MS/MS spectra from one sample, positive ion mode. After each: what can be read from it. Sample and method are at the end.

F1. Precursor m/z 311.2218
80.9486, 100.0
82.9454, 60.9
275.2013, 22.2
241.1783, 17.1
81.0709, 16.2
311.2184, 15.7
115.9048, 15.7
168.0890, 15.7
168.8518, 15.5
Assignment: Losses from the precursor: 2 H2O to 275.2013. Fragments with one fitting formula: 168.0890 C6H10N5O+. RT = 43 s CE 25.

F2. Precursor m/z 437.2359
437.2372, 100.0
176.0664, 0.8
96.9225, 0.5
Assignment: Ion formula C18H38NaO10+; adduct and structure open. This ion alone may not settle the call. RT = 48 s CE 25.

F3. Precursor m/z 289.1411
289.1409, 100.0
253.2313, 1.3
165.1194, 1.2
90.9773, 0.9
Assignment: Ion formula C12H26KO5+; adduct and structure open. This ion alone may not settle the call. RT = 54 s CE 25.

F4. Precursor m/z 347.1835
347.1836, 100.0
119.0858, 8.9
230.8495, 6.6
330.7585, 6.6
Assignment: Best ion formula, uncertain: C15H32KO6+. This ion alone may not settle the call. RT = 56 s CE 25.

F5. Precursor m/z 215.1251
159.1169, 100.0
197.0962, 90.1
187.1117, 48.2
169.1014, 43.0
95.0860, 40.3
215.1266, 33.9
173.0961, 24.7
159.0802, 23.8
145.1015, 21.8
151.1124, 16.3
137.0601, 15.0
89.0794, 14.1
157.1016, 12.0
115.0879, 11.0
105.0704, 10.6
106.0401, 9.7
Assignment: Fragments with one fitting formula: 106.0401 C5H4N3+. RT = 56 s CE 25.

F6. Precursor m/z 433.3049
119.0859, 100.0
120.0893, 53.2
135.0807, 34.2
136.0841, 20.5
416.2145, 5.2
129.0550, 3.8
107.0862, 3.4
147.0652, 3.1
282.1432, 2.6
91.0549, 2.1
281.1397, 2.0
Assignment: Fragments with one fitting formula: 135.0807 C9H11O+, 119.0859 C9H11+. RT = 62 s CE 25.

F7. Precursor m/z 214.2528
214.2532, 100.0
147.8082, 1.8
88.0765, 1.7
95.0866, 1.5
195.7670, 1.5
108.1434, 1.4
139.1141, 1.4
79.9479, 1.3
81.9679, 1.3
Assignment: Best ion formula, uncertain: C14H32N+. RT = 74 s CE 25.

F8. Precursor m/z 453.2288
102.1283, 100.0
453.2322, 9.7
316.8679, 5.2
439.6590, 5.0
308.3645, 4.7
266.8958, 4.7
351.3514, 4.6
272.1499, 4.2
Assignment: Fragments with one fitting formula: 102.1283 C6H16N+. Ranked ion formulas (unconfirmed): C28H29N4O2+ (score 0.15, explains 43%). The spectrum may be mixed. RT = 89 s CE 25.

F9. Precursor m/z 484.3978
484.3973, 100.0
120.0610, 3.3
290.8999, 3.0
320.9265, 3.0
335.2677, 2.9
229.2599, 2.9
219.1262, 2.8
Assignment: Best ion formula, uncertain: C26H55NNaO5+. This ion alone may not settle the call. RT = 96 s CE 25.

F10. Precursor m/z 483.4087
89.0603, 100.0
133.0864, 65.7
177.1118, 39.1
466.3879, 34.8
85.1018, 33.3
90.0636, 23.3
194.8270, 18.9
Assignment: Ion C25H56NO7+, likely [M+NH4]+ of C25H52O7; structure open. Likely class: Organooxygen compounds. What was isolated is the M+1 isotope of that ion. Confidence 0.87. RT = 108 s CE 25.

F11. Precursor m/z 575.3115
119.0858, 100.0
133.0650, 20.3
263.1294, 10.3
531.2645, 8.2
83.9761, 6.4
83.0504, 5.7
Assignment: Fragments with one fitting formula: 133.0650 C9H9O+, 119.0858 C9H11+. Ranked ion formulas (unconfirmed): C34H43N2O6+ (score 0.43, explains 81%). RT = 111 s CE 25.

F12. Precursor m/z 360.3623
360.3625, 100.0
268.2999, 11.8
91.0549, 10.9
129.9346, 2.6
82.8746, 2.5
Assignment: [M]+ of C25H46N; a weak lead is Cetalkonium, CCCCCCCCCCCCCCCC[N+](C)(C)Cc1ccccc1 or something close to it. RT = 121 s CE 25.

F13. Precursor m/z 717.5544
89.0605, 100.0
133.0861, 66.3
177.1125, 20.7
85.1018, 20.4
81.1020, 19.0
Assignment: [M+NH4]+ of C36H74O12; a weak lead is CCCCCCCCCCCCCCOCCOCCOCCOCCOCCOCCOCCOCCOCCOCCOCCO or something close to it. Likely class: Organooxygen compounds. What was isolated is the M+1 isotope of that ion. Confidence 0.63. RT = 145 s CE 25.

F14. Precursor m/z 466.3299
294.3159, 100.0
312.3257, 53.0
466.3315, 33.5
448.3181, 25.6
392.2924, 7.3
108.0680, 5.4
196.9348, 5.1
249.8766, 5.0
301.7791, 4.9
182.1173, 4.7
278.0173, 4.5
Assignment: Best ion formula, uncertain: C23H49NO6P+. The call may need more than this one scan. RT = 180 s CE 25.

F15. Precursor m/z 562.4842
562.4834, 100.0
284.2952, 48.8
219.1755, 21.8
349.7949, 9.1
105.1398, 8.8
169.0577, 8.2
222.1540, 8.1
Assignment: Ranked ion formulas (unconfirmed): C35H64NO4+ (score 0.57, explains 50%). If C35H64NO4+: assigned ions: 284.2952 C18H38NO+, 219.1755 C15H23O+. RT = 202 s CE 25.

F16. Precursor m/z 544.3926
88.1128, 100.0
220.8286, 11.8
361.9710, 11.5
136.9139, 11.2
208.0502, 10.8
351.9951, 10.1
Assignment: Fragments with one fitting formula: 88.1128 C5H14N+. Ranked ion formulas (unconfirmed): C28H60NNaO3PS+ (score 0.09, explains 50%). RT = 209 s CE 25.

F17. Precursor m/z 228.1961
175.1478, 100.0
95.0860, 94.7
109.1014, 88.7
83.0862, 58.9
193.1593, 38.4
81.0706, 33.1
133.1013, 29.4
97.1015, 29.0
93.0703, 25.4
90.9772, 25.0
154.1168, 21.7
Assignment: Ion formula C13H26NO2+; adduct and structure open. Confidence 1.00. RT = 238 s CE 25.
Peak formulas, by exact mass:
  m/z 193.1593 C13H21O+ (H2O + NH3 lost)
  m/z 133.1013 C10H13+ (C3H13NO2 lost)
  m/z 109.1014 C8H13+
  m/z 97.1015 C7H13+
  m/z 95.0860 C7H11+
  m/z 93.0703 C7H9+
  m/z 83.0862 C6H11+
  m/z 81.0706 C6H9+

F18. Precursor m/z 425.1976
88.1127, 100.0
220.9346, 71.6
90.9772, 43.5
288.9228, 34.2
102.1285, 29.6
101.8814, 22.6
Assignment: Fragments with one fitting formula: 102.1285 C6H16N+, 88.1127 C5H14N+. The spectrum may be mixed. RT = 269 s CE 25.

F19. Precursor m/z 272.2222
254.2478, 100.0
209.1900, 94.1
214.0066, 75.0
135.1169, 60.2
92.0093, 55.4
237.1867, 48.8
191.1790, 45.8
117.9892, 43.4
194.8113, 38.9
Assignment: Best ion formula, uncertain: C15H30NO3+. RT = 269 s CE 25.

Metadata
Sample origin: Homo sapiens
Mass spectrometer: Thermo Q Exactive Orbitrap
Run details: blank or medium control
Run details: strain: RCC4; medium: DMEM with 10% fetal bovine serum; material: renal cancer cells; genotype: control shRNA (shNC); extract: methanol-chloroform lipid extraction; method: positive ion mode
Title: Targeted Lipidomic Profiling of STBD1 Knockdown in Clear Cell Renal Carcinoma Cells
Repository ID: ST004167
